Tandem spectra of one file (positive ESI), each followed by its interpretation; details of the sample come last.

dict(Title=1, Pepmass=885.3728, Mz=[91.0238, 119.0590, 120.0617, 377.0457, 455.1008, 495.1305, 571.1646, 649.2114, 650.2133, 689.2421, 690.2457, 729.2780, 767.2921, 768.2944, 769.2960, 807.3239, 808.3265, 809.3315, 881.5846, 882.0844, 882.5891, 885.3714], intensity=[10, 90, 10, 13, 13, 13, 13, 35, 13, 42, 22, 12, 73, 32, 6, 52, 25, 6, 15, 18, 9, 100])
Ion formula probably C42H61O20+. Another ion of the same compound would help confirm this. RT = 6.6 min

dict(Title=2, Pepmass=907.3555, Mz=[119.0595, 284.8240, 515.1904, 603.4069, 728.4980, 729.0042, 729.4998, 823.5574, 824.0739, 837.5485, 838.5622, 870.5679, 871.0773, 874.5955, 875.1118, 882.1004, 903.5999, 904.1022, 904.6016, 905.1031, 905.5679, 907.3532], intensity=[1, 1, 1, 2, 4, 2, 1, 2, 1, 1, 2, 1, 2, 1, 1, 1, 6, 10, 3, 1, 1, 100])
Ion formula probably C42H60NaO20+. This scan alone may not settle the call. RT = 6.7 min

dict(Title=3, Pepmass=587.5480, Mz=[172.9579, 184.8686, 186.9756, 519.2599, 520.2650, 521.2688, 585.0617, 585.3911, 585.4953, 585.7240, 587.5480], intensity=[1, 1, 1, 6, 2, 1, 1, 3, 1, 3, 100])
Likely inorganic or metal-containing ion. This scan alone may not settle the call. Estimated probability 0.78. RT = 7.2 min

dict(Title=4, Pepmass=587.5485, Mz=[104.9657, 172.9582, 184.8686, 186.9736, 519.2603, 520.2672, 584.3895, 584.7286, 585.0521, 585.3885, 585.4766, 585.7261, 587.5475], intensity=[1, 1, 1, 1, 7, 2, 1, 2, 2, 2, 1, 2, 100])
Likely inorganic or metal-containing ion. This scan alone may not settle the call. Estimated probability 0.78. RT = 7.3 min

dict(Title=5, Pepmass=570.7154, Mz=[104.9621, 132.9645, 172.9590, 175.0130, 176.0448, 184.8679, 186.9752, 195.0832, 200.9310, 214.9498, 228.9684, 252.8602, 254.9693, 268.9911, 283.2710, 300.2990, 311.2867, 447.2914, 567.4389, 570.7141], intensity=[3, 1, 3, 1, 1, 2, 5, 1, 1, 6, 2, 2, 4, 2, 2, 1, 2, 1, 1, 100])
Likely inorganic or metal-containing ion. Estimated probability 0.80. RT = 7.3 min

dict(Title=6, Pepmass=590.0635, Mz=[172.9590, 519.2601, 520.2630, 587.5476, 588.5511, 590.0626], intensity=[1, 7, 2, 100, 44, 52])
Likely inorganic or metal-containing ion. Estimated probability 0.80. RT = 7.3 min

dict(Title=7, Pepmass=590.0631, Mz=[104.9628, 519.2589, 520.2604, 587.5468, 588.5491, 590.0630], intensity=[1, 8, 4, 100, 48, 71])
Likely inorganic or metal-containing ion. Estimated probability 0.80. RT = 7.4 min

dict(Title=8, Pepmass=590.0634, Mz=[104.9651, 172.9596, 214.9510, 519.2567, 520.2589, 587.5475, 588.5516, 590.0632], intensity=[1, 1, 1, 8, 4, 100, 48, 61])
Likely inorganic or metal-containing ion. Estimated probability 0.80. RT = 7.4 min

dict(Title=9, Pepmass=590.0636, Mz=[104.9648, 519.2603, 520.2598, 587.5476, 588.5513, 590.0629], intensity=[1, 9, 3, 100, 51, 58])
Likely inorganic or metal-containing ion. Estimated probability 0.80. RT = 7.4 min

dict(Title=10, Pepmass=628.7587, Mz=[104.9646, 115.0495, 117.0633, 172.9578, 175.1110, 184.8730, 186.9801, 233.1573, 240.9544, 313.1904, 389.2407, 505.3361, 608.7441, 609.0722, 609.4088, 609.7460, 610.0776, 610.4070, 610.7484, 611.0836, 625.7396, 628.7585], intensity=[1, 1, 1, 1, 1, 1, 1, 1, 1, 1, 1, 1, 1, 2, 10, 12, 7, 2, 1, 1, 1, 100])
Likely inorganic or metal-containing ion. This scan alone may not settle the call. Estimated probability 0.78. RT = 7.6 min

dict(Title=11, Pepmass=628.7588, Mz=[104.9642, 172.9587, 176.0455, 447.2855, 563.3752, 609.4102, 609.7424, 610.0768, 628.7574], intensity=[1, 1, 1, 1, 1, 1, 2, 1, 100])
Likely inorganic or metal-containing ion. This scan alone may not settle the call. Estimated probability 0.78. RT = 7.7 min

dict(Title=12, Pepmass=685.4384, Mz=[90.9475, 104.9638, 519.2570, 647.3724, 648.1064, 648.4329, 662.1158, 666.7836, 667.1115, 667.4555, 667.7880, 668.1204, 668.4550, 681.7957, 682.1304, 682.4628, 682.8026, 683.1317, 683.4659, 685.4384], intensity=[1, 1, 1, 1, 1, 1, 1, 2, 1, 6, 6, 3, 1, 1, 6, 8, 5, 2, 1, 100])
Ion formula probably C42H63NaO4P+. Another ion of the same compound would help confirm this. RT = 8.1 min

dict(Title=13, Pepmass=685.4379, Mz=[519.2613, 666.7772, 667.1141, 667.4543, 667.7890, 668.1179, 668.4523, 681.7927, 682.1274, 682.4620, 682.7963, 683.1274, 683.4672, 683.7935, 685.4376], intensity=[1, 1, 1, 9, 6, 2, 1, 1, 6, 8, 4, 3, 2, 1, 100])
Ion formula probably C42H63NaO4P+. Another ion of the same compound would help confirm this. RT = 8.1 min

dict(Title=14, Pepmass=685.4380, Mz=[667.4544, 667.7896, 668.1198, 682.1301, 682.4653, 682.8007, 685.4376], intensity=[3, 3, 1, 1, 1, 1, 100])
Composition C42H63NaO4P+; not identified further. Another ion of the same compound would help confirm this. RT = 8.2 min

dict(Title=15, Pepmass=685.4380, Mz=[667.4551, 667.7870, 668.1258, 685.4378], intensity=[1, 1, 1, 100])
Composition C42H63NaO4P+; not identified further. Another ion of the same compound would help confirm this. RT = 8.2 min

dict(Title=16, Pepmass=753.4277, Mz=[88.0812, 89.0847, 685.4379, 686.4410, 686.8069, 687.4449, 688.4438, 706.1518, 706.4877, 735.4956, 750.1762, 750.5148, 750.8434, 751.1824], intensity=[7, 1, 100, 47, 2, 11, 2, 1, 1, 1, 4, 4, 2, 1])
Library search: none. Candidate ion formulas, none certain: C40H67O9P2+ (score 0.09, explains 59%). RT = 8.3 min

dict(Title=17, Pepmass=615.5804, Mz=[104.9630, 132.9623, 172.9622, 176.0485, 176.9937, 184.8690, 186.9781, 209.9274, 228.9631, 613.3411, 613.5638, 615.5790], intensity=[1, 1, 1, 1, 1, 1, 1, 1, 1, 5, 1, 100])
Likely inorganic or metal-containing ion. This scan alone may not settle the call. Estimated probability 0.78. RT = 9.1 min

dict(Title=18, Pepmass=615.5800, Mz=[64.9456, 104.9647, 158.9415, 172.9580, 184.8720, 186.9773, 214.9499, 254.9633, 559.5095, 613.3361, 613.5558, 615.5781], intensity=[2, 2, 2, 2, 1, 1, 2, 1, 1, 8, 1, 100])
Likely inorganic or metal-containing ion. This scan alone may not settle the call. Estimated probability 0.78. RT = 9.1 min

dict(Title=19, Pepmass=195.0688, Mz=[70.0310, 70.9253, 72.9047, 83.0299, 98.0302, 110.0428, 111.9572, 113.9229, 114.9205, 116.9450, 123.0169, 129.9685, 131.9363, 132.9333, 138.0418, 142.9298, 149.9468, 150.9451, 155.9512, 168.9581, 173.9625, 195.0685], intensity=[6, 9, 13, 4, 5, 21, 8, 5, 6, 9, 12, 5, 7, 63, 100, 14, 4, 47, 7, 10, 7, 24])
Likely inorganic or metal-containing ion. This scan alone may not settle the call. Estimated probability 0.78. RT = 9.4 min

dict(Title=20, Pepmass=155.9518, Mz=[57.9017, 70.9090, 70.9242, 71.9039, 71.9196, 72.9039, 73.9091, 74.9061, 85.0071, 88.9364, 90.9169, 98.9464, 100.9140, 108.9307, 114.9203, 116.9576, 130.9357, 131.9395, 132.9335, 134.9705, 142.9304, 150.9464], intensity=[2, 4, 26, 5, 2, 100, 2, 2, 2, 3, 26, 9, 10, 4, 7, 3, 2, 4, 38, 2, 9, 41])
Likely inorganic or metal-containing ion. Estimated probability 0.80. RT = 9.5 min

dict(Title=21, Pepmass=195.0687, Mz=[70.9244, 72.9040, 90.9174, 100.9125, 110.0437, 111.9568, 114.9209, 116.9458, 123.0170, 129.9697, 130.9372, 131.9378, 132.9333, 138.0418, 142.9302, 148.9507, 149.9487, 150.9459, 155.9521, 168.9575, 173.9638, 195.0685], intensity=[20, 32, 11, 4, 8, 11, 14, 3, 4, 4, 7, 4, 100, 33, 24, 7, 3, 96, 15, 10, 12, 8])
Likely inorganic or metal-containing ion. Estimated probability 0.80. RT = 9.5 min

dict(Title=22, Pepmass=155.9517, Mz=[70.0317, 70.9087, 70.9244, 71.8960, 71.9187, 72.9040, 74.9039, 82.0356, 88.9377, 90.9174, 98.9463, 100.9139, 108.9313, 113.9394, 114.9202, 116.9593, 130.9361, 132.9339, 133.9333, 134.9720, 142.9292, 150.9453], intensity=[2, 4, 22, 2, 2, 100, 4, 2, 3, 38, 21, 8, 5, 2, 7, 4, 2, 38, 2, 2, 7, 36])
Likely inorganic or metal-containing ion. Estimated probability 0.80. RT = 9.5 min

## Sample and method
Sample origin: Paenibacillus
MS platform: impact HD
Time: 48 h
Material: bacterial culture extract
Medium: Nutrient Broth
Study: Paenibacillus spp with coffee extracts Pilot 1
